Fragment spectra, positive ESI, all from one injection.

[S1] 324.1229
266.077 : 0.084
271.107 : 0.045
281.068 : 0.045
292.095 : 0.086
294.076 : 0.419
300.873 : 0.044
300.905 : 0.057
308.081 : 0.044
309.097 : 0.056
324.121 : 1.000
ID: Tentative composition C19H18NO4+. (p = 0.87). tR 6.7 min.
Annotated peaks: 266.077 C16H12NO3+ loss of C3H6O; 292.095 C18H14NO3+ loss of CH4O; 294.076 C17H12NO4+ loss of C2H6; 324.121 C19H18NO4+ precursor

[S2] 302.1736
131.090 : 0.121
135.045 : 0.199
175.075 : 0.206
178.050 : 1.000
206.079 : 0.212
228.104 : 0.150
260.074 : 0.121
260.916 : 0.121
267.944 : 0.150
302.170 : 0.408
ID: Tentative composition C18H24NO3+. (p = 0.66). tR 6.7 min.
Annotated peaks: 175.075 C11H11O2+ loss of C7H13NO; 178.050 C9H8NO3+ loss of C9H16; 206.079 C11H12NO3+ loss of C7H12; 302.170 C18H24NO3+ precursor

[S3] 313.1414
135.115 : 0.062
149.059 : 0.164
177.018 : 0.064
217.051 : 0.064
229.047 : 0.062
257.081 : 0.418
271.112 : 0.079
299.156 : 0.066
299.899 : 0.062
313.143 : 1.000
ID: C19H21O4+; most likely C19H20O4 as [M+H]+. No structure assigned. tR 6.8 min.

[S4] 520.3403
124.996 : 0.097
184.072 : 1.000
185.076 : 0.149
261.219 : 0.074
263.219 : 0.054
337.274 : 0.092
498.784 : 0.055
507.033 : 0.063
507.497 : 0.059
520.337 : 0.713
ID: Tentatively the lipid LPC 18:2 (C26H50NO7P, [M+H]+). (p = 0.58). tR 6.8 min.
Annotated peaks: 184.072 C5H15NO4P+; 261.219 C18H29O+; 263.219 C14H31O4+; 520.337 C26H51NO7P+ precursor

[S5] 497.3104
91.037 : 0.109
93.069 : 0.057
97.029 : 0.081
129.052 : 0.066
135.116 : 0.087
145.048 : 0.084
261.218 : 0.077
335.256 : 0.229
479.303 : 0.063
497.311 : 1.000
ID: Ion formula C27H45O8+; adduct and structure open. A better scan would help confirm this. (p = 0.91). tR 6.9 min.
Annotated peaks: 91.037 C3H7O3+; 93.069 C7H9+; 97.029 C5H5O2+; 129.052 C6H9O3+; 135.116 C10H15+; 145.048 C6H9O4+; 261.218 C18H29O+; 335.256 C21H35O3+ loss of C6H10O5; 497.311 C27H45O8+ precursor

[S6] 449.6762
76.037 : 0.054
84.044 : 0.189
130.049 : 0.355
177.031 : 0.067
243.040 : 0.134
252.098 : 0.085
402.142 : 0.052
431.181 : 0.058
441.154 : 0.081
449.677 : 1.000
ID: Fragments with one fitting formula: 84.044 C4H6NO+, 76.037 C2H6NO2+. Often a marker: 84.044 (glutamate or glutamine fragment); isomers are possible. tR 6.9 min.

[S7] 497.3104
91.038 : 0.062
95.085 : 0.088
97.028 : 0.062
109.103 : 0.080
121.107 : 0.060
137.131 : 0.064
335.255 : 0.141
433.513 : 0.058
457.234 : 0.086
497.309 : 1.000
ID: Tentative composition C27H45O8+. A better scan would help confirm this. tR 6.9 min.

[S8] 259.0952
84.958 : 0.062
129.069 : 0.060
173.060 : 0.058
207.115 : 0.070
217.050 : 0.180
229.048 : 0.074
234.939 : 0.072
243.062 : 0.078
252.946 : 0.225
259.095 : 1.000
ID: Tentative composition C15H15O4+. tR 6.9 min.

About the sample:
Organism or sample type: Citrus sinensis
MS platform: maXis 4G
Preparation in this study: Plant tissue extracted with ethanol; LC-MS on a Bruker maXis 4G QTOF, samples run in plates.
This injection: genotype: rootstock: Sour Orange; material: Roots; health: Survivor; strain: Parson Brown; hlb disease rating: 2.5
Study: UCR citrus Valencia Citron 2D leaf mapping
